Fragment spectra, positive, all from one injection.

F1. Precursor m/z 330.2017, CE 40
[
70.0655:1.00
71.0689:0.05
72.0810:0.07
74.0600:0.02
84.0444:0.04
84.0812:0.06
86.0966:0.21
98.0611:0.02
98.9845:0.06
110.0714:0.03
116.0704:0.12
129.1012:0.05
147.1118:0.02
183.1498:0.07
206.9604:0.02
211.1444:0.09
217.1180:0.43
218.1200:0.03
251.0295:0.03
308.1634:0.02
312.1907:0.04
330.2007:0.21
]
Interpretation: Tentatively Ile-Pro-Thr, CCC(C)C(N)C(=O)N1CCCC1C(=O)NC(C(=O)O)C(C)O or a related isomer (C15H27N3O5, [M+H]+). Class: Carboxylic acids and derivatives. Eluted at 2.7 min.
Candidates for C15H27N3O5 [M+H]+, with the chance of each: Ile-Pro-Thr, CCC(C)C(N)C(=O)N1CCCC1C(=O)NC(C(=O)O)C(C)O, p=0.61 | Leu-Pro-Thr, CC(C)CC(N)C(=O)N1CCCC1C(=O)NC(C(=O)O)C(C)O, p=0.12 | something else, p=0.27
Peak formulas, by exact mass: 70.0655 C4H8N+ | 72.0810 C4H10N+ | 84.0812 C5H10N+ | 86.0966 C5H12N+ | 116.0704 C5H10NO2+ | 183.1498 C10H19N2O+ | 211.1444 C11H19N2O2+ | 217.1180 C9H17N2O4+ | 330.2007 precursor

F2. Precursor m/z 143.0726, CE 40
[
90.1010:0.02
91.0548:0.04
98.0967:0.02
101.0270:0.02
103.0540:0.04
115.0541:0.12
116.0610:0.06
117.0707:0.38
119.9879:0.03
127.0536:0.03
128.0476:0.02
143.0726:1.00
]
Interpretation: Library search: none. Formula: undetermined. Losses from the precursor: HCN to 116.0610. Small ions: 115.0541 C9H7+, 103.0540 C8H7+, 91.0548 C7H7+. Eluted at 2.7 min.

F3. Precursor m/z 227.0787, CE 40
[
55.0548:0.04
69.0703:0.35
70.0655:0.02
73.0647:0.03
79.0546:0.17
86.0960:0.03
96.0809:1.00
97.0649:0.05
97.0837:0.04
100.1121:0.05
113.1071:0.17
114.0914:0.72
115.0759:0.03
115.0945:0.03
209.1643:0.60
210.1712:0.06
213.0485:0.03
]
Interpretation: [M+Na]+ of C11H12N2O2; best candidate, uncertain: Tryptophan, NC(Cc1c[nH]c2ccccc12)C(=O)O. Class: Indoles and derivatives. A better scan would help confirm this. The spectrum may be mixed. Eluted at 2.7 min.
Candidates for C11H12N2O2 [M+Na]+, with the chance of each: Tryptophan, NC(Cc1c[nH]c2ccccc12)C(=O)O, p=0.66 | something else, p=0.34
Peak formulas, by exact mass: 69.0703 C5H9+ | 79.0546 C6H7+ | 96.0809 C6H10N+ | 97.0649 C6H9O+

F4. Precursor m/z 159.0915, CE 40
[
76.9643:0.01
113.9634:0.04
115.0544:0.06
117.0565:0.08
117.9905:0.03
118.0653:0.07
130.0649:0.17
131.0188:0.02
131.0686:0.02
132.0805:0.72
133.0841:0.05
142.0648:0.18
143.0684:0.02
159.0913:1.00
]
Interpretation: Ion formula C10H11N2+; adduct and structure open. A better scan would help confirm this. Eluted at 2.7 min.
Candidates for C10H10N2 [M+H]+, with the chance of each: 2-(1H-indol-3-yl)ethanimine, N=CCc1c[nH]c2ccccc12, p=0.16 | 1,2,3,4-tetrahydropyrrolo[2,3-b]indole, c1ccc2c3c([nH]c2c1)NCC3, p=0.09 | 3-(aziridin-2-yl)-1H-indole, c1ccc2c(C3CN3)c[nH]c2c1, p=0.05 | something else, p=0.70
Peak formulas, by exact mass: 115.0544 C9H7+ (loss of CH4N2) | 117.0565 C8H7N+• | 118.0653 C8H8N+ (loss of C2H3N) | 130.0649 C9H8N+ (loss of CH3N) | 132.0805 C9H10N+ (loss of HCN) | 142.0648 C10H8N+ (loss of NH3) | 159.0913 precursor

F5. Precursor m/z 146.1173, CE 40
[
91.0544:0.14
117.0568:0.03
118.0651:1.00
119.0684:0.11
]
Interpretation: Ion formula C7H16NO2+; adduct and structure open. Much of the strong signal is not assigned to this ion. The spectrum may be mixed. Eluted at 2.7 min.

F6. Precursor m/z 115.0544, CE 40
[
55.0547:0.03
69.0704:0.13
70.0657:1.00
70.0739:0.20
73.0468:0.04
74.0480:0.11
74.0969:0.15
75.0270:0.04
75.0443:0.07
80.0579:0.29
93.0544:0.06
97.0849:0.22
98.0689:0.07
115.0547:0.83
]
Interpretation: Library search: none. Formula: undetermined. The spectrum may be mixed. Eluted at 2.7 min.

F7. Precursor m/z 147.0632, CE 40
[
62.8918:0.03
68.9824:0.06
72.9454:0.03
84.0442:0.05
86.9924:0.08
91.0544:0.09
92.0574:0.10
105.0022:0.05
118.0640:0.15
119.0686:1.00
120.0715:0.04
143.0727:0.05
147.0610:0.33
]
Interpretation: Ion formula C9H8NO+; adduct and structure open. The selected precursor is its M+1 isotope peak. The spectrum may be mixed. Eluted at 2.7 min.

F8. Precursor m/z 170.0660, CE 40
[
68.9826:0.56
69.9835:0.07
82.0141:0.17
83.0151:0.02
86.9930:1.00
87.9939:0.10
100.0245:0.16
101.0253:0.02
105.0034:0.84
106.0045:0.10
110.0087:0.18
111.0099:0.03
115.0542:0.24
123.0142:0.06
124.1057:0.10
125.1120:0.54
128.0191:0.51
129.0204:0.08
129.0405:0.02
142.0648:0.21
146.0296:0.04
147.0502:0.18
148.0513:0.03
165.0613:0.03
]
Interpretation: Likely magnesium adduct ion: MgC6H12NO3+. Eluted at 2.7 min.

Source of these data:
Organism: Homo sapiens
Acquired on: Thermo Orbitrap Exploris 120
Preparation in this study: 10 uL whole blood extracted with 90 uL cold 5:3:2 methanol:acetonitrile:water, vortexed, centrifuged; positive mode dried and resuspended in 0.1% formic acid. C18 reversed phase LC, Orbitrap full MS 65-975 m/z, 120,000 resolution.
Method: positive ion mode, C18
Material: whole blood
Run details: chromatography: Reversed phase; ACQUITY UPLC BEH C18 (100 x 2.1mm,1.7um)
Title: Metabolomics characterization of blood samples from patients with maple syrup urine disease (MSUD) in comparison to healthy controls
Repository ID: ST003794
